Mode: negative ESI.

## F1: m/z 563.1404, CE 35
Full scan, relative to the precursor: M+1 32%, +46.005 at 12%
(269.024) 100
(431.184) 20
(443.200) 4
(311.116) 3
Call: Likely formula C26H28O14 ([M-H]-, ion C26H27O14-). This scan alone may not settle the call. (p = 0.77). RT 66.2 min.
Structure candidates for C26H28O14 [M-H]-, most likely first: 0.19 Apiin, O=c1cc(-c2ccc(O)cc2)oc2cc(OC3OC(CO)C(O)C(O)C3OC3OCC(O)(CO)C3O)cc(O)c12; 0.03 O=c1cc(-c2ccc(O)cc2)oc2cc(OC3OC(CO)C(OC4OCC(O)(CO)C4O)C(O)C3O)cc(O)c12; 0.03 O=c1cc(-c2ccc(OC3OC(CO)C(OC4OC(CO)C(O)C4O)C(O)C3O)cc2)oc2cc(O)cc(O)c12; 0.03 lucidin 3-O-beta-primveroside, O=C1c2ccccc2C(=O)c2c1cc(OC1OC(COC3OCC(O)C(O)C3O)C(O)C(O)C1O)c(CO)c2O; 0.72 none of these

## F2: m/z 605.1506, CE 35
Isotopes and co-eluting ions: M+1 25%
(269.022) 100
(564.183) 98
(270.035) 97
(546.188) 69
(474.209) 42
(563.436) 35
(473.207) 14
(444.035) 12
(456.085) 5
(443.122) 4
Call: Best ion formula, uncertain: C28H29O15-. This scan alone may not settle the call. Some main peaks are unassigned, so the spectrum may be mixed. RT 66.3 min.

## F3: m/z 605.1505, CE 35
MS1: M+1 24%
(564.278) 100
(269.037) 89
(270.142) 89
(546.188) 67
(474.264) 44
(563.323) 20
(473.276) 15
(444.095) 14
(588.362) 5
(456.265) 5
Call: Best ion formula, uncertain: C28H29O15-. This scan alone may not settle the call. Some main peaks are unassigned, so the spectrum may be mixed. RT 66.3 min.

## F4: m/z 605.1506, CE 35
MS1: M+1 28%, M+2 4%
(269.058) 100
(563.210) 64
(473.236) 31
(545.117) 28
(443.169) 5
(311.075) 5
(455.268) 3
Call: Best ion formula, uncertain: C28H29O15-. This scan alone may not settle the call. Some main peaks are unassigned, so the spectrum may be mixed. RT 66.6 min.

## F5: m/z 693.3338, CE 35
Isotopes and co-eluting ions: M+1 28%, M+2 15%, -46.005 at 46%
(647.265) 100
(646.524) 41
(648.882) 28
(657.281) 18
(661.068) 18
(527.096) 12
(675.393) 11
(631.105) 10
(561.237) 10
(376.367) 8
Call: Best ion formula, uncertain: C32H53O16-. This scan alone may not settle the call. Some main peaks are unassigned, so the spectrum may be mixed. RT 66.7 min.

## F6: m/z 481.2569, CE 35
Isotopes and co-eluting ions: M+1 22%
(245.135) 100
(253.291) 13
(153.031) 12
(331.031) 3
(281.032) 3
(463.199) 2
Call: Best ion formula, uncertain: C22H42O9P-. This scan alone may not settle the call. (p = 0.77). RT 66.7 min.
Assigned peaks: 245.135 C19H17-

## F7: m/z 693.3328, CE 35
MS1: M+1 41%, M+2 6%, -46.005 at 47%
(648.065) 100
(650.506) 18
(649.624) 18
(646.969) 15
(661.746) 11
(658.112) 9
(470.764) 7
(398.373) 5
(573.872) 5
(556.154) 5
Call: Best ion formula, uncertain: C32H53O16-. This scan alone may not settle the call. Some main peaks are unassigned, so the spectrum may be mixed. RT 66.7 min.

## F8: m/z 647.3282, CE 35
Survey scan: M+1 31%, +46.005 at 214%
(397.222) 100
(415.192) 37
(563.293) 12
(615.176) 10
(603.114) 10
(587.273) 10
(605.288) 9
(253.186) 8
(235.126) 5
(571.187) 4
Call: Best ion formula, uncertain: C31H51O14-. This ion alone may not settle the call. (p = 0.74). RT 66.8 min.
Assigned peaks: 587.273 C28H43O13- loss of C3H8O; 397.222 C21H33O7-

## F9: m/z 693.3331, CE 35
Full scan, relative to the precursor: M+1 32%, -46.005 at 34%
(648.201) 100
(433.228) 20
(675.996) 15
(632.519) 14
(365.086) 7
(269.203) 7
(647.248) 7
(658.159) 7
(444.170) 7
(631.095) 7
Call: Best ion formula, uncertain: C32H53O16-. This scan alone may not settle the call. Some main peaks are unassigned, so the spectrum may be mixed. RT 66.8 min.

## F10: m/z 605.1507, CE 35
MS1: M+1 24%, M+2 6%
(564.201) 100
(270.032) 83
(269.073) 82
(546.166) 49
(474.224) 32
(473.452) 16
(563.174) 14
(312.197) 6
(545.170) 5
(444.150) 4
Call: Composition C28H29O15-; not identified further. This scan alone may not settle the call. Some main peaks are unassigned, so the spectrum may be mixed. RT 66.8 min.

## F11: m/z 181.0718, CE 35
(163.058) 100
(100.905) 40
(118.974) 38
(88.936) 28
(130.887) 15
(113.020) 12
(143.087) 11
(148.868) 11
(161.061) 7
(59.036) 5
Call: Best ion formula, uncertain: C6H13O6-. Some main peaks are unassigned, so the spectrum may be mixed. The spectrum may be mixed. RT 66.9 min.

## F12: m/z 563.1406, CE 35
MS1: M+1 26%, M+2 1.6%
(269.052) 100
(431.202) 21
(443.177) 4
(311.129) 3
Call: Likely formula C26H28O14 ([M-H]-, ion C26H27O14-). (p = 0.79). RT 66.9 min.
Assigned peaks: 269.052 C8H13O10-
Structure candidates for C26H28O14 [M-H]-, most likely first: 0.30 Apiin, O=c1cc(-c2ccc(O)cc2)oc2cc(OC3OC(CO)C(O)C(O)C3OC3OCC(O)(CO)C3O)cc(O)c12; 0.04 O=c1cc(-c2ccc(O)cc2)oc2cc(OC3OC(CO)C(OC4OCC(O)(CO)C4O)C(O)C3O)cc(O)c12; 0.66 none of these

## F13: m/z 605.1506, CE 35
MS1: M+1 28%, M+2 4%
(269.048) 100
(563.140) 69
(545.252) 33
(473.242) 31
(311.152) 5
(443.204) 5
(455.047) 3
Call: Likely formula C28H30O15 ([M-H]-, ion C28H29O15-). Some main peaks are unassigned, so the spectrum may be mixed. RT 67.2 min.

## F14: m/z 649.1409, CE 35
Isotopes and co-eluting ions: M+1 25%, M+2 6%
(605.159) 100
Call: Tentative formulas, best first: C21H35N2O17P2- 0.38. RT 67.2 min.

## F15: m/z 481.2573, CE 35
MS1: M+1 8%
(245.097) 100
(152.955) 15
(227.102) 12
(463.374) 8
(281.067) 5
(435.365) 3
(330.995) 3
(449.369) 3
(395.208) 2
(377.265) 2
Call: Tentatively the lipid LPA 18:1 (C21H41O7P, [M+HCOO]-). (p = 0.61). RT 67.3 min.
Assigned peaks: 245.097 C18H13O-

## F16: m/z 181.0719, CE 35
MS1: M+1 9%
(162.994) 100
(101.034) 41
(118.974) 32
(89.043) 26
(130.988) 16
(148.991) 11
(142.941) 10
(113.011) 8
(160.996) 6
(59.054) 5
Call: Best ion formula, uncertain: C6H13O6-. This scan alone may not settle the call. Some main peaks are unassigned, so the spectrum may be mixed. RT 67.4 min.

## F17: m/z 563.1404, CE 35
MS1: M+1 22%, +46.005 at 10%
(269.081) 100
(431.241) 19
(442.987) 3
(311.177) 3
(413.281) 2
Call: Composition C26H27O14-; not identified further. This scan alone may not settle the call. RT 67.4 min.

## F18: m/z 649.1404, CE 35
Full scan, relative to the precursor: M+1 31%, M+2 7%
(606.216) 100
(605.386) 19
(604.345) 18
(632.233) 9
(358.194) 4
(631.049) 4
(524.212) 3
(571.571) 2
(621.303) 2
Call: Best ion formula, uncertain: C29H29O17-. This scan alone may not settle the call. Some main peaks are unassigned, so the spectrum may be mixed. RT 67.6 min.

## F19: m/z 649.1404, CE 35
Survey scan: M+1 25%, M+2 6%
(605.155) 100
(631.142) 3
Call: Best ion formula, uncertain: C29H29O17-. This scan alone may not settle the call. RT 67.7 min.

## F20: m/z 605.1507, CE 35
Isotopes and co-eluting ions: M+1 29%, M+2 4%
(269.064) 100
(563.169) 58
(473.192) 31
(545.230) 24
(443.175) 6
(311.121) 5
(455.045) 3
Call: Composition C28H29O15-; not identified further. This scan alone may not settle the call. Some main peaks are unassigned, so the spectrum may be mixed. RT 67.7 min.

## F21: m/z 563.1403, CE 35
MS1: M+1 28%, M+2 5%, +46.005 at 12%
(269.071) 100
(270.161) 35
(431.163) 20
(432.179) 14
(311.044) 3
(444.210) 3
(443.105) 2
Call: Composition C26H27O14-; not identified further. This scan alone may not settle the call. Some main peaks are unassigned, so the spectrum may be mixed. RT 67.8 min.

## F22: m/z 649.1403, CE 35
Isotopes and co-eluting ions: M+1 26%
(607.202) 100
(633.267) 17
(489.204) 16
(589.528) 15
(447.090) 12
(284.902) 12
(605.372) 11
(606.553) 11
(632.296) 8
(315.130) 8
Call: Best ion formula, uncertain: C29H29O17-. Some main peaks are unassigned, so the spectrum may be mixed. RT 67.9 min.

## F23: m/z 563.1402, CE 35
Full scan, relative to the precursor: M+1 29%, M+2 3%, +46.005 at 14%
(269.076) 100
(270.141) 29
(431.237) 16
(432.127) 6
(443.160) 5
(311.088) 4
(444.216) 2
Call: Best ion formula, uncertain: C26H27O14-. This scan alone may not settle the call. Some main peaks are unassigned, so the spectrum may be mixed. RT 67.9 min.

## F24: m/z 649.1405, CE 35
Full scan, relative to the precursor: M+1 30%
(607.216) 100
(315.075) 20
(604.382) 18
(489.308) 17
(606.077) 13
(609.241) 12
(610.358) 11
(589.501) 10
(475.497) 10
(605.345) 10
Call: Best ion formula, uncertain: C29H29O17-. This scan alone may not settle the call. Some main peaks are unassigned, so the spectrum may be mixed. RT 67.9 min.

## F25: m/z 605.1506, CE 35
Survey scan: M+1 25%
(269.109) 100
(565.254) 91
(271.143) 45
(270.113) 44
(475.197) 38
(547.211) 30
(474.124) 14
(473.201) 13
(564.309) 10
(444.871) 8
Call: Best ion formula, uncertain: C28H29O15-. This scan alone may not settle the call. Some main peaks are unassigned, so the spectrum may be mixed. RT 67.9 min.

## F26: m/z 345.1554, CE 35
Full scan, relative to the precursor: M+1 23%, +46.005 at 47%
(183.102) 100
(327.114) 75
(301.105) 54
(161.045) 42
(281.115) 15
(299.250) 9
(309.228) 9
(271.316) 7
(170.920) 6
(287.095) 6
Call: Best ion formula, uncertain: C16H25O8-. Some main peaks are unassigned, so the spectrum may be mixed. RT 68.0 min.

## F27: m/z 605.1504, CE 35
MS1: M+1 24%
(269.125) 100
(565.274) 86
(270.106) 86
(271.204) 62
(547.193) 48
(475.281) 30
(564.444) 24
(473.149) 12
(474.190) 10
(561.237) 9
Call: Best ion formula, uncertain: C28H29O15-. This scan alone may not settle the call. Some main peaks are unassigned, so the spectrum may be mixed. RT 68.0 min.

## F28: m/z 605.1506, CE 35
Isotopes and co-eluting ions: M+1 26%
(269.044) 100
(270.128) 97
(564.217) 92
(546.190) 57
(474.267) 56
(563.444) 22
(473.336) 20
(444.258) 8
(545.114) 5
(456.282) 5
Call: Best ion formula, uncertain: C28H29O15-. This scan alone may not settle the call. Some main peaks are unassigned, so the spectrum may be mixed. RT 68.0 min.

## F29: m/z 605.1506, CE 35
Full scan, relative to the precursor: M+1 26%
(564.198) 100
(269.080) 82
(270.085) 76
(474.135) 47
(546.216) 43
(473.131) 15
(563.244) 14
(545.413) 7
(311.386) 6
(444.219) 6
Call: Best ion formula, uncertain: C28H29O15-. This scan alone may not settle the call. Some main peaks are unassigned, so the spectrum may be mixed. RT 68.1 min.

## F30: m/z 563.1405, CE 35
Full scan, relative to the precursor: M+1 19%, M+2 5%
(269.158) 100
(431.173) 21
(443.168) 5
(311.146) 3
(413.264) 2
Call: Composition C26H27O14-; not identified further. This scan alone may not settle the call. RT 68.1 min.

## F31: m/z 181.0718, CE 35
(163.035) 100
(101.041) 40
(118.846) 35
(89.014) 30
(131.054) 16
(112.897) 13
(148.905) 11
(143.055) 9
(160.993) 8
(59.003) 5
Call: Best ion formula, uncertain: C6H13O6-. This scan alone may not settle the call. Some main peaks are unassigned, so the spectrum may be mixed. The spectrum may be mixed. RT 68.1 min.

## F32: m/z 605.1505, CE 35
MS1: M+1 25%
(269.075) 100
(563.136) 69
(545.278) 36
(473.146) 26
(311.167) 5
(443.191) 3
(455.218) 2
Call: Best ion formula, uncertain: C28H29O15-. Some main peaks are unassigned, so the spectrum may be mixed. RT 68.4 min.

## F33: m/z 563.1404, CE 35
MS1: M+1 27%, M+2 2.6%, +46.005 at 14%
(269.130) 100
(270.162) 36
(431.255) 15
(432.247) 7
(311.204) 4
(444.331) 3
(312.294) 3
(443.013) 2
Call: Composition C26H27O14-; not identified further. This scan alone may not settle the call. Some main peaks are unassigned, so the spectrum may be mixed. RT 68.4 min.

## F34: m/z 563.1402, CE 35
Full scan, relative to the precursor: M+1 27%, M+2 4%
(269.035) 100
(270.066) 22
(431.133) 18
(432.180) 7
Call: Composition C26H27O14-; not identified further. This scan alone may not settle the call. Some main peaks are unassigned, so the spectrum may be mixed. RT 68.5 min.

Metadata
Listed for the study as a whole: Petroselinum crispum, blank sample
Mass spectrometer: LTQ-FT (Thermo Fisher Scientific)
This injection: tissue: shoot; cultivar: Paramount; treatment: greenhouse grown, 15N labeled; organism: Petroselinum crispum
Dataset: LC-MS analysis of parsley
